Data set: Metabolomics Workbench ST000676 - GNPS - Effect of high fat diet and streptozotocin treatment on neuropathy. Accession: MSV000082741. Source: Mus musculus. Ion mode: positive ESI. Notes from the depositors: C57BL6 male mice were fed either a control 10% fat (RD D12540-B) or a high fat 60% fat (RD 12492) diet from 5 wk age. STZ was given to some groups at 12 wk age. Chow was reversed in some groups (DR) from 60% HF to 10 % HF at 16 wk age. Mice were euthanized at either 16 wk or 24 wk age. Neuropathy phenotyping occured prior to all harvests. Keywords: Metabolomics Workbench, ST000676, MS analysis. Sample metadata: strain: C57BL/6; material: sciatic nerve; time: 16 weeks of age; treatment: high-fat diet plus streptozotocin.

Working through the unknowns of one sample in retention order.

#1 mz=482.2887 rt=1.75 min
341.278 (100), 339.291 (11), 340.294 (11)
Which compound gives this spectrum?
The ion is C22H45NO8P+. A better scan would help confirm this.

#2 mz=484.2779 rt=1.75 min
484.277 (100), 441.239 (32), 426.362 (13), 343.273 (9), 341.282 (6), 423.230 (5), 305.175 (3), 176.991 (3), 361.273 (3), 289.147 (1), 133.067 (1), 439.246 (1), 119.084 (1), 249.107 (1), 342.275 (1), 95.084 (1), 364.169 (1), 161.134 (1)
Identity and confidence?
A weak lead: LPE O-18:3, C23H44NO6P, [M+Na]+.
Annotated peaks: m/z 176.991 C3H7NaO5P+; m/z 341.282 C22H38NaO+; m/z 441.239 C21H39NaO6P+; m/z 484.277 C23H44NNaO6P+ precursor

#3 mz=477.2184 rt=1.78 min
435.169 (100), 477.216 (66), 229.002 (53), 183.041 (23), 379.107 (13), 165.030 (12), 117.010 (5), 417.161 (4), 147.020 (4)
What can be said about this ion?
Best ion formula, uncertain: C22H39O7P2+. Likely class: Benzene and substituted derivatives.
Annotated peaks: m/z 229.002 C5H11O6P2+; m/z 379.107 C15H25O7P2+; m/z 417.161 C19H31O6P2+; m/z 435.169 C19H33O7P2+; m/z 477.216 C22H39O7P2+ precursor
